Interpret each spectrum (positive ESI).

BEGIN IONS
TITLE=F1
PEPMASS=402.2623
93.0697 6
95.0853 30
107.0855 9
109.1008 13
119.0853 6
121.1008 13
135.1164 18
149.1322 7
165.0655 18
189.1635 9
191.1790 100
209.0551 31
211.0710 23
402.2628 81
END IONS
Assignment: Ion formula probably C24H36NO4+. Estimated probability 0.51. Observed at 531 s.
Assigned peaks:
  93.0697 C7H9+
  95.0853 C7H11+
  107.0855 C8H11+
  109.1008 C8H13+
  119.0853 C9H11+
  149.1322 C11H17+
  189.1635 C14H21+
  402.2628 C24H36NO4+ (precursor)

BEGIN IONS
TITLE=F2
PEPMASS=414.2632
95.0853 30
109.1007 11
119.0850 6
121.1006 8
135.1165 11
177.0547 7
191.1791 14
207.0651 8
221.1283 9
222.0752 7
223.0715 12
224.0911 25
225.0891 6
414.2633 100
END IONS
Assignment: Ion formula probably C25H36NO4+. Estimated probability 0.65. Observed at 546 s.
Assigned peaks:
  95.0853 C7H11+
  109.1007 C8H13+
  119.0850 C9H11+
  177.0547 C10H9O3+
  207.0651 C11H11O4+
  222.0752 C11H12NO4+ (C14H24 lost)
  224.0911 C11H14NO4+ (C14H22 lost)
  225.0891 C15H13O2+ (C10H23NO2 lost)
  414.2633 C25H36NO4+ (precursor)

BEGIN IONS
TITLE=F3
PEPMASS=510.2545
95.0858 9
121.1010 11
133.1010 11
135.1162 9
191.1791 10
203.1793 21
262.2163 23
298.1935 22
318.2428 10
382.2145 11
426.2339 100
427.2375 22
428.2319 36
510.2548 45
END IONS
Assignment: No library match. No confident formula. Small ions: 133.1010 C10H13+, 95.0858 C7H11+. Observed at 526 s.

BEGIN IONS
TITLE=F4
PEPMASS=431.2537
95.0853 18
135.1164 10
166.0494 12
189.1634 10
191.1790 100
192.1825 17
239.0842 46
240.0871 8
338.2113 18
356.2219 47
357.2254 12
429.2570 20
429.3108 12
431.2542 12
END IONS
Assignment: Ion C24H35N2O5+, likely [M+H]+ of C24H34N2O5; structure open. Estimated probability 0.79. Observed at 499 s.
Assigned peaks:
  95.0853 C7H11+
  166.0494 C8H8NO3+
  189.1634 C14H21+
  338.2113 C22H28NO2+ (C2H7NO3 lost)
  356.2219 C22H30NO3+ (C2H5NO2 lost)
  431.2542 C24H35N2O5+ (precursor)

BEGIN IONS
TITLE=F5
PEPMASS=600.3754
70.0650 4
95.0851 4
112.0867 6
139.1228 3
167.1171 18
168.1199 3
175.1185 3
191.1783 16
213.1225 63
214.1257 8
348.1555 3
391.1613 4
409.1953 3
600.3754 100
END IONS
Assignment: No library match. No confident formula. Small ions: 139.1228 C8H15N2+, 95.0851 C7H11+, 70.0650 C4H8N+. Observed at 540 s.

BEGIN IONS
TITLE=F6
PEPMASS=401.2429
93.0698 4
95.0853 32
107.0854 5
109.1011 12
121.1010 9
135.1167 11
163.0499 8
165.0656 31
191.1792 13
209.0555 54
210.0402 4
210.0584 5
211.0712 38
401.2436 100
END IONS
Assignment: Ion C23H33N2O4+, likely [M+H]+ of C23H32N2O4; structure open. Estimated probability 0.77. Observed at 524 s.
Assigned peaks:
  93.0698 C7H9+
  95.0853 C7H11+
  107.0854 C8H11+
  109.1011 C8H13+
  163.0499 C8H7N2O2+
  165.0656 C8H9N2O2+
  209.0555 C9H9N2O4+ (C14H24 lost)
  211.0712 C9H11N2O4+ (C14H22 lost)
  401.2436 C23H33N2O4+ (precursor)

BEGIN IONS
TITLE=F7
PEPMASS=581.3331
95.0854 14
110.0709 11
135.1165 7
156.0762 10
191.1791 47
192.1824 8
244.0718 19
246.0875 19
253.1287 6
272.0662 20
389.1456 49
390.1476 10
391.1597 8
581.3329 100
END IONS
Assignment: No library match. No confident formula. Small ions: 95.0854 C7H11+. Observed at 522 s.

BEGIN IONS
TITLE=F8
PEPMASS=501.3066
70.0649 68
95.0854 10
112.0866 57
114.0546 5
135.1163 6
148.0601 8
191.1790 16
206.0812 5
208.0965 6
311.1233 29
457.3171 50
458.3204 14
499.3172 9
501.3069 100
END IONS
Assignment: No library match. No confident formula. Losses from the precursor: CO2 to 457.3171. Small ions: 114.0546 C5H8NO2+, 95.0854 C7H11+, 70.0649 C4H8N+. Observed at 498 s.

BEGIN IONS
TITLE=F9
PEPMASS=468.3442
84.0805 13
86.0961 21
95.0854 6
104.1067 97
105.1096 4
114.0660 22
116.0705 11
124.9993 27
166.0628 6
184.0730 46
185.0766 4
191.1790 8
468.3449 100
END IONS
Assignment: Probably LPC O-15:0, C23H50NO6P, as [M+H]+. Estimated probability 0.78. Observed at 553 s.
Assigned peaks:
  84.0805 C5H10N+
  86.0961 C5H12N+
  95.0854 C7H11+
  104.1067 C5H14NO+
  116.0705 C5H10NO2+
  124.9993 C2H6O4P+
  166.0628 C5H13NO3P+
  184.0730 C5H15NO4P+
  468.3449 C23H51NO6P+ (precursor)

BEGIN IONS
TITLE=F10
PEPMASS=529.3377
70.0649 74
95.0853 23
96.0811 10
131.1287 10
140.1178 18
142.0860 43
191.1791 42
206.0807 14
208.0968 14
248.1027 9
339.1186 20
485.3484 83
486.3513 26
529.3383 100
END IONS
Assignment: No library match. No confident formula. Losses from the precursor: CO2 to 485.3484. Small ions: 131.1287 C5H15N4+, 96.0811 C6H10N+, 95.0853 C7H11+, 70.0649 C4H8N+. Observed at 512 s.

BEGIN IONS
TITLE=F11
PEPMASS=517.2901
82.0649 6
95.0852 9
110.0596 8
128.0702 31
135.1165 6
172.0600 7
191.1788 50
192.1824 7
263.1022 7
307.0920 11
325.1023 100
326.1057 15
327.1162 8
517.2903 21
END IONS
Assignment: Ion formula probably C28H41N2O7+. Estimated probability 0.65. Observed at 546 s.
Assigned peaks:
  82.0649 C5H8N+
  95.0852 C7H11+
  110.0596 C6H8NO+
  128.0702 C6H10NO2+
  172.0600 C7H10NO4+
  263.1022 C13H15N2O4+
  307.0920 C14H15N2O6+
  325.1023 C14H17N2O7+ (C14H24 lost)
  327.1162 C14H19N2O7+ (C14H22 lost)
  517.2903 C28H41N2O7+ (precursor)

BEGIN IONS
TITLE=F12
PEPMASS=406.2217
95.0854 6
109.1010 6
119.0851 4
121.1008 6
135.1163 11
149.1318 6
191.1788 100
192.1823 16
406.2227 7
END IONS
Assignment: Ion formula probably C22H32NO6+. Estimated probability 0.51. Observed at 534 s.
Assigned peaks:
  95.0854 C7H11+
  109.1010 C8H13+
  119.0851 C9H11+
  149.1318 C11H17+
  406.2227 C22H32NO6+ (precursor)

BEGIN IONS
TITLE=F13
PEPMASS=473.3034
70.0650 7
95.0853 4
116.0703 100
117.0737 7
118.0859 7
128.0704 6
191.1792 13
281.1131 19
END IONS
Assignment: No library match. No confident formula. Small ions: 118.0859 C5H12NO2+, 116.0703 C5H10NO2+, 70.0650 C4H8N+. Observed at 517 s.

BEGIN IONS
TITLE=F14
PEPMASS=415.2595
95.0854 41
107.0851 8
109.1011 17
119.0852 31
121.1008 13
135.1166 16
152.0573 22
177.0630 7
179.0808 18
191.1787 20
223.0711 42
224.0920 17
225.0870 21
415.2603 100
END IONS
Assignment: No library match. Candidate ion formulas, none certain: C24H35N2O4+ (94% of fragment height). Small ions: 119.0852 C9H11+, 109.1011 C8H13+, 107.0851 C8H11+, 95.0854 C7H11+. Observed at 543 s.

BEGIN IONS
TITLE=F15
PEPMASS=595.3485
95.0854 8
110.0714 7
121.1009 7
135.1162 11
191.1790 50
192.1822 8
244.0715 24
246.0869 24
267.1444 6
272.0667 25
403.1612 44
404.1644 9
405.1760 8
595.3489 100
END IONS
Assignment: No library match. No confident formula. Small ions: 95.0854 C7H11+. Observed at 550 s.

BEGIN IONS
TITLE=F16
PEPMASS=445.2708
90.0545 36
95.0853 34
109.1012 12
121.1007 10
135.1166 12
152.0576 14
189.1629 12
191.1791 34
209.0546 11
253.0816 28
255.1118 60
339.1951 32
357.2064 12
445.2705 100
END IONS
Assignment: Ion formula probably C28H38NaO3+. This ion alone may not settle the call. Estimated probability 0.84. Observed at 513 s.
Assigned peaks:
  95.0853 C7H11+
  109.1012 C8H13+
  189.1629 C14H21+
  253.0816 C14H14NaO3+ (C14H24 lost)
  445.2705 C28H38NaO3+ (precursor)

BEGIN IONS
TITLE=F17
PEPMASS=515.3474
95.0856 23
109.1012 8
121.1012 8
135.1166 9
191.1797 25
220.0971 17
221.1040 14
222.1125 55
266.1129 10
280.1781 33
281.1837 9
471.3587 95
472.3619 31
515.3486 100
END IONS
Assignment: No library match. Candidate ion formulas, none certain: C30H47N2O5+ (84% of fragment height). Losses from the precursor: CO2 to 471.3587. Small ions: 109.1012 C8H13+, 95.0856 C7H11+. Observed at 503 s.

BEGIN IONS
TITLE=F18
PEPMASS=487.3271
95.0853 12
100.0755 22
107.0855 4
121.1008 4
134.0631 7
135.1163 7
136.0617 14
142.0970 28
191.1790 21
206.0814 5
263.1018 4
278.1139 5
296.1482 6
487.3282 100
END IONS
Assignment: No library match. No confident formula. Small ions: 107.0855 C8H11+, 95.0853 C7H11+. Observed at 519 s.

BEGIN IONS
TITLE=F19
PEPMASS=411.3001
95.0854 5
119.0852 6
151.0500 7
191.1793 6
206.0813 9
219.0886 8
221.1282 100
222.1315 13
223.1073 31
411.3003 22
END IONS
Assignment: Ion formula probably C26H39N2O2+. Estimated probability 0.51. Observed at 514 s.
Assigned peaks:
  95.0854 C7H11+
  119.0852 C9H11+
  151.0500 C7H7N2O2+
  221.1282 C12H17N2O2+ (C14H22 lost)
  411.3003 C26H39N2O2+ (precursor)

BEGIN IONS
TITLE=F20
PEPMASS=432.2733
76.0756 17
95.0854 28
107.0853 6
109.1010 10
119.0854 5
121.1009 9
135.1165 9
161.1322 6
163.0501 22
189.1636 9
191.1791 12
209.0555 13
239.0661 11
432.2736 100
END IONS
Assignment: Ion formula probably C25H38NO5+. A better scan would help confirm this. Estimated probability 0.73. Observed at 517 s.
Assigned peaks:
  76.0756 C3H10NO+
  95.0854 C7H11+
  107.0853 C8H11+
  109.1010 C8H13+
  119.0854 C9H11+
  161.1322 C12H17+
  189.1636 C14H21+
  432.2736 C25H38NO5+ (precursor)

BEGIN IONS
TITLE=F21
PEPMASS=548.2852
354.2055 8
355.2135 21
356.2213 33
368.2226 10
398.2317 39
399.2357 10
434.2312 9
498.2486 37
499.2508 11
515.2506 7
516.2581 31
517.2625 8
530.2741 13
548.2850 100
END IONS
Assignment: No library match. Candidate ion formulas, none certain: C29H42NO9+ (95% of fragment height). Top candidate: [M+H]+ of C29H41NO9. If C29H42NO9+: peaks explained: 530.2741 C29H40NO8+, 516.2581 C28H38NO8+, 498.2486 C28H36NO7+, 434.2312 C27H32NO4+, 398.2317 C24H32NO4+, 368.2226 C23H30NO3+, 356.2213 C22H30NO3+, 354.2055 C22H28NO3+. Losses from the precursor: H2O to 530.2741, CH4O to 516.2581, C6H12O6 to 368.2226. Observed at 528 s.

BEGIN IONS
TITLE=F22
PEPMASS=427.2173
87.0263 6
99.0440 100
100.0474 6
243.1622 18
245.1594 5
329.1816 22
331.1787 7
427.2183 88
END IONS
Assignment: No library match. Candidate ion formulas, none certain: C19H31N4O7+ (85% of fragment height). Observed at 508 s.

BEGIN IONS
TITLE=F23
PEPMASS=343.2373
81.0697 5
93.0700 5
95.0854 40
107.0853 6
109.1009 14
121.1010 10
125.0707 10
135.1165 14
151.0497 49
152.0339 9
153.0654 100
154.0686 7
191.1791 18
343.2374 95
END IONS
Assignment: Ion C21H31N2O2+, likely [M+H]+ of C21H30N2O2; structure open. Estimated probability 0.74. Observed at 531 s.
Chance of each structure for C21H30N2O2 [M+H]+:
  C=C1CCCC2C1(C)CCC(C)C2(C)CC1=C(N)C(=O)C=C(N)C1=O: 46%
  other: 54%
Assigned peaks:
  81.0697 C6H9+
  93.0700 C7H9+
  95.0854 C7H11+
  107.0853 C8H11+
  109.1009 C8H13+
  125.0707 C6H9N2O+
  151.0497 C7H7N2O2+ (C14H24 lost)
  153.0654 C7H9N2O2+ (C14H22 lost)
  343.2374 C21H31N2O2+ (precursor)

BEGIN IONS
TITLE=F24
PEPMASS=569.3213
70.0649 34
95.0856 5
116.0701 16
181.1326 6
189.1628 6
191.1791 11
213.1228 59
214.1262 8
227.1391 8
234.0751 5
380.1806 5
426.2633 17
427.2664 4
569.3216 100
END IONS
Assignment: Ion C32H45N2O7+, likely [M+H]+ of C32H44N2O7; structure open. Estimated probability 0.73. Observed at 538 s.
Assigned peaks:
  70.0649 C4H8N+
  95.0856 C7H11+
  116.0701 C5H10NO2+
  181.1326 C10H17N2O+
  189.1628 C14H21+
  213.1228 C10H17N2O3+
  227.1391 C11H19N2O3+
  234.0751 C12H12NO4+
  426.2633 C26H36NO4+ (C6H9NO3 lost)
  569.3216 C32H45N2O7+ (precursor)

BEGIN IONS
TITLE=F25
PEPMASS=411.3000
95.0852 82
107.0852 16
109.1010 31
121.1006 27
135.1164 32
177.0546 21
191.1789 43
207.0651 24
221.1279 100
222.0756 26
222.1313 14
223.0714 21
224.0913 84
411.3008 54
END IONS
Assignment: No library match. No confident formula. Small ions: 109.1010 C8H13+, 107.0852 C8H11+, 95.0852 C7H11+. Observed at 548 s.

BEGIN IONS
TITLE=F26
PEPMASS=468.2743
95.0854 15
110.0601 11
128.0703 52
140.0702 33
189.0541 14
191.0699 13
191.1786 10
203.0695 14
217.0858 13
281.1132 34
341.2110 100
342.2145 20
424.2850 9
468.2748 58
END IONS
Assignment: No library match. Candidate ion formulas, none certain: C21H43NO8P+ (100% of fragment height). Small ions: 95.0854 C7H11+. Observed at 505 s.

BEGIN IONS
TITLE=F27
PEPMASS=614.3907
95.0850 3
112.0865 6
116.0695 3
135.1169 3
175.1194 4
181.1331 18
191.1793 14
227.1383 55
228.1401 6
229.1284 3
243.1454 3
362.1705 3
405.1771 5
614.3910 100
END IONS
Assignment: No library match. No confident formula. Small ions: 116.0695 C5H10NO2+. Observed at 564 s.

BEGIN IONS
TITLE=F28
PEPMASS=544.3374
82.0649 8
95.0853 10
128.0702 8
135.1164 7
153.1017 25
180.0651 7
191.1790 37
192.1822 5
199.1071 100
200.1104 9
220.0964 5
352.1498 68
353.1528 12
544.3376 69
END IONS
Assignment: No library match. No confident formula. Small ions: 95.0853 C7H11+, 82.0649 C5H8N+. Observed at 498 s.

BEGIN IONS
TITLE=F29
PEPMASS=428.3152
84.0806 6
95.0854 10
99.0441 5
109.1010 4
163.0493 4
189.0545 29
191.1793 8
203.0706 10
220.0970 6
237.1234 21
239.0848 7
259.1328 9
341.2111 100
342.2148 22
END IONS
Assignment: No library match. No confident formula. Small ions: 95.0854 C7H11+, 84.0806 C5H10N+. Observed at 524 s.

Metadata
Species: Dactylospongia (sponge)
Setting: Solomon Islands
Extract: dichloromethane-methanol (1:1)
Material: frozen sponge tissue
Method: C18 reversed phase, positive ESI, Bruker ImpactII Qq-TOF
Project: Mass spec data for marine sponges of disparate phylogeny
Tags: Marine sponge, Natural products
